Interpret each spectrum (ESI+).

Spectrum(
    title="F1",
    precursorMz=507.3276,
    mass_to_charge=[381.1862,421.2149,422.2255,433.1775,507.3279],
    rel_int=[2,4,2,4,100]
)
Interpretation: Best ion formula, uncertain: C29H47O7+. This scan alone may not settle the call. Elutes at 8.5 min.

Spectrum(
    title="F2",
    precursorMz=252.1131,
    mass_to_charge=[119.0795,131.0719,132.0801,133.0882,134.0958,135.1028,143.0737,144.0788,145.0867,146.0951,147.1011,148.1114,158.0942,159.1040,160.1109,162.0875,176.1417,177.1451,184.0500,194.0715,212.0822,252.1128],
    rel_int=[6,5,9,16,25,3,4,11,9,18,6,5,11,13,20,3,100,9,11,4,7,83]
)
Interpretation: Mass differences fit C5H8 to 184.0500. By mass alone: 119.0795 C4H11N2O2+. Candidate ion formulas, none certain: C14H19ClNO+ (79% of fragment height). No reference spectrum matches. Elutes at 14.2 min.

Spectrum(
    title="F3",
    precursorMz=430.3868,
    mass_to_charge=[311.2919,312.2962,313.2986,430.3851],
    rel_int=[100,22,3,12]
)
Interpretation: Tentatively bis(2-hydroxyethyl)-methyl-(2-octadecanoyloxyethyl)azanium, CCCCCCCCCCCCCCCCCC(=O)OCC[N+](C)(CCO)CCO or a related isomer (C25H52NO4, [M]+). Confidence 0.62. Elutes at 9.0 min.
Possible structures (probability): bis(2-hydroxyethyl)-methyl-(2-octadecanoyloxyethyl)azanium, CCCCCCCCCCCCCCCCCC(=O)OCC[N+](C)(CCO)CCO as [M]+ (62%); 2-(2-prop-2-enoxyethoxy)ethyl octadecanoate, C=CCOCCOCCOC(=O)CCCCCCCCCCCCCCCCC as [M+NH4]+ (4%); 2-[2-[2-(methylamino)ethoxy]ethoxy]ethyl octadecanoate, CCCCCCCCCCCCCCCCCC(=O)OCCOCCOCCNC as [M+H]+ (3%); something else (31%)
Assigned peaks: 430.3851 = C25H52NO4+ precursor; 311.2919 = C20H39O2+ (C5H13NO2 lost)

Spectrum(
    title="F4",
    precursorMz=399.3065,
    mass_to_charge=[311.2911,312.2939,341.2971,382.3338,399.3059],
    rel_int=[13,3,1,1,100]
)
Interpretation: Tentatively 2-[2-[2-(2-tridecan-7-yloxyethoxy)ethoxy]ethoxy]ethanol, CCCCCCC(CCCCCC)OCCOCCOCCOCCO or a related isomer (C21H44O5, [M+Na]+). Likely class: Organooxygen compounds. This ion alone may not settle the call. Confidence 0.52. Elutes at 9.3 min.
Assigned peaks: 399.3059 = C21H44NaO5+ precursor; 311.2911 = C20H39O2+ (CH5NaO3 lost)

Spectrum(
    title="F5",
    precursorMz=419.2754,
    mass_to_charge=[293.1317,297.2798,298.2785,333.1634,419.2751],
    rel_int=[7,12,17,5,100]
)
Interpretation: Best ion formula, uncertain: C23H40NaO5+. This ion alone may not settle the call. Elutes at 8.6 min.

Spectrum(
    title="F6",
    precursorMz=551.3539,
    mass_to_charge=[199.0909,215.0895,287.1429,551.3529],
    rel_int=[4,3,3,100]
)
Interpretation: Best ion formula, uncertain: C31H51O8+. This scan alone may not settle the call. Confidence 0.82. Elutes at 8.5 min.
Assigned peaks: 551.3529 = C31H51O8+ precursor; 287.1429 = C21H19O+; 215.0895 = C10H15O5+

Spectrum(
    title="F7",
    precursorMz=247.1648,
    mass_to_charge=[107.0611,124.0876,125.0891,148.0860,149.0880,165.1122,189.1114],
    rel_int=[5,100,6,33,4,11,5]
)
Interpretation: Best ion formula, uncertain: C12H19N6+. Confidence 0.74. Elutes at 14.3 min.
Assigned peaks: 189.1114 = C10H13N4+ (C2H6N2 lost); 165.1122 = C8H13N4+ (C4H6N2 lost); 148.0860 = C8H10N3+ (C4H9N3 lost); 124.0876 = C6H10N3+ (C6H9N3 lost); 107.0611 = C6H7N2+ (C6H12N4 lost)

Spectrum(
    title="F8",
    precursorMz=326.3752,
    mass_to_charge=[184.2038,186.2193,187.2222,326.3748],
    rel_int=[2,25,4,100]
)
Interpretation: The ion is C22H48N+. This scan alone may not settle the call. Elutes at 8.8 min.

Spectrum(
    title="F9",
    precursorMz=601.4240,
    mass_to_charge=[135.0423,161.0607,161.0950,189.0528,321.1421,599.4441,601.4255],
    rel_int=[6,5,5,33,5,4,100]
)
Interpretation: Candidate ion formulas, none certain: C33H62O7P+ (88% of fragment height). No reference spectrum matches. Elutes at 10.8 min.

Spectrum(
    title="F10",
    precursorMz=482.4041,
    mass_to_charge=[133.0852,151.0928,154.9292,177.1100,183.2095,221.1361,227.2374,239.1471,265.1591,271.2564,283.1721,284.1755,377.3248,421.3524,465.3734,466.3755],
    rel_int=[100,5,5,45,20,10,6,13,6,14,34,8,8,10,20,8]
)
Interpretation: C25H56NO7+; most likely C25H52O7 as [M+NH4]+. No structure assigned. Confidence 0.85. Elutes at 9.2 min.
Possible structures for C25H52O7 [M+NH4]+ (probability): CCCCCCCCCCCCCOCCOCCOCCOCCOCCOCCO (24%); CCCCCCCCCCCC(C)OCCOCCOCCOCCOCCOCCO (in silico) (8%); something else (68%)
Assigned peaks: 465.3734 = C25H53O7+ (NH3 lost); 421.3524 = C23H49O6+ (C2H7NO lost); 377.3248 = C21H45O5+ (C4H11NO2 lost); 283.1721 = C12H27O7+ (C13H29N lost); 239.1471 = C10H23O6+; 227.2374 = C15H31O+; 183.2095 = C13H27+

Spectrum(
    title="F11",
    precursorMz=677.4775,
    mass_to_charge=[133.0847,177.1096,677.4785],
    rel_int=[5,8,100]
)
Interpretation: The ion is C34H70NaO11+. This ion alone may not settle the call. Elutes at 9.5 min.

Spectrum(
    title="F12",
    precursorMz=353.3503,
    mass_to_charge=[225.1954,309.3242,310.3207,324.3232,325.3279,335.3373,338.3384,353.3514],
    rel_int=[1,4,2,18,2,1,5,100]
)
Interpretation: C22H45N2O+; most likely C22H44N2O as [M+H]+. No structure assigned. Confidence 0.77. Elutes at 8.6 min.
Possible structures (probability): 2-(2-heptadecyl-4,5-dihydroimidazol-1-yl)ethanol, CCCCCCCCCCCCCCCCCC1=NCCN1CCO as [M+H]+ (43%); CCCCCCCCCCCCCCCC1=NCC[N+]1(CC)CCO as [M]+ (4%); something else (53%)
Assigned peaks: 353.3514 = C22H45N2O+ precursor; 324.3232 = C21H42NO+ (CH3N lost); 309.3242 = C20H41N2+ (C2H4O lost); 225.1954 = C13H25N2O+ (C9H20 lost)

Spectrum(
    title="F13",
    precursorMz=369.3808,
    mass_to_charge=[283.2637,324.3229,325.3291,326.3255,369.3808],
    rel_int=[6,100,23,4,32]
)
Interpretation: Likely Stearamidopropyl dimethylamine, CCCCCCCCCCCCCCCCCC(=O)NCCCN(C)C or a close isomer (C23H48N2O, [M+H]+). Likely class: Fatty Acyls. Confidence 0.80. Elutes at 8.7 min.
Possible structures for C23H48N2O [M+H]+ (probability): Stearamidopropyl dimethylamine, CCCCCCCCCCCCCCCCCC(=O)NCCCN(C)C (80%); something else (20%)
Assigned peaks: 369.3808 = C23H49N2O+ precursor; 324.3229 = C21H42NO+ (C2H7N lost)

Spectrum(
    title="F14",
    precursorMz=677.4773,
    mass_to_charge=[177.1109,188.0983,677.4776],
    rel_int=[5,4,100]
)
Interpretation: Tentatively CCCCCCCCCCCCCCOCCOCCOCCOCCOCCOCCOCCOCCOCCOCCO or a related isomer (C34H70O11, [M+Na]+). This ion alone may not settle the call. Confidence 0.50. Elutes at 9.6 min.
Assigned peaks: 677.4776 = C34H70NaO11+ precursor; 177.1109 = C8H17O4+

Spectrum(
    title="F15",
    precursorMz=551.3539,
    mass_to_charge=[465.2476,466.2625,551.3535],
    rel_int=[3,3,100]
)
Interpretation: The ion is C29H52NaO8+. This scan alone may not settle the call. Elutes at 8.5 min.

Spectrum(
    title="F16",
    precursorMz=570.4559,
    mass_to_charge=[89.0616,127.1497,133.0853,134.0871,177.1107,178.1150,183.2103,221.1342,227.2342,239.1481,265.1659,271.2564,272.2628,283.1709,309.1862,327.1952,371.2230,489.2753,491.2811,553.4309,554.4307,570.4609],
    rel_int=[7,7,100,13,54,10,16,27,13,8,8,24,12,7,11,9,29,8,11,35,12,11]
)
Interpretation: C29H64NO9+; most likely C29H60O9 as [M+NH4]+. No structure assigned. Likely class: Organooxygen compounds. Confidence 0.88. Elutes at 9.2 min.
Possible structures for C29H60O9 [M+NH4]+ (probability): CCCCCCCCCCCCCOCCOCCOCCOCCOCCOCCOCCOCCO (32%); CC(C)CCCCCCCCCCOCCOCCOCCOCCOCCOCCOCCOCCO (7%); something else (61%)
Assigned peaks: 570.4609 = C29H64NO9+ precursor; 554.4307 = C28H60NO9+ (CH4 lost); 553.4309 = C29H61O9+ (NH3 lost); 371.2230 = C16H35O9+ (C13H29N lost); 265.1659 = C12H25O6+; 239.1481 = C10H23O6+; 227.2342 = C15H31O+; 221.1342 = C17H17+; 183.2103 = C13H27+; 177.1107 = C8H17O4+; 133.0853 = C6H13O3+; 127.1497 = C9H19+

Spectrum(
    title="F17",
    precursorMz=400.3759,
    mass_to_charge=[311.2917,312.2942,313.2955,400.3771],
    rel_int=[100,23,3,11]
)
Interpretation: Tentatively 2-hydroxyethyl-dimethyl-(2-octadecanoyloxyethyl)azanium, CCCCCCCCCCCCCCCCCC(=O)OCC[N+](C)(C)CCO or a related isomer (C24H50NO3, [M]+). Confidence 0.59. Elutes at 9.2 min.
Possible structures for C24H50NO3 [M]+ (probability): 2-hydroxyethyl-dimethyl-(2-octadecanoyloxyethyl)azanium, CCCCCCCCCCCCCCCCCC(=O)OCC[N+](C)(C)CCO (59%); something else (41%)
Assigned peaks: 400.3771 = C24H50NO3+ precursor; 311.2917 = C20H39O2+ (C4H11NO lost)

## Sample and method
Study organism: Homo sapiens
Instrument: maXis
Health: no asthma
Material: child mattress dust
Data set: Mattress Dust
Keywords: asthma
Accession: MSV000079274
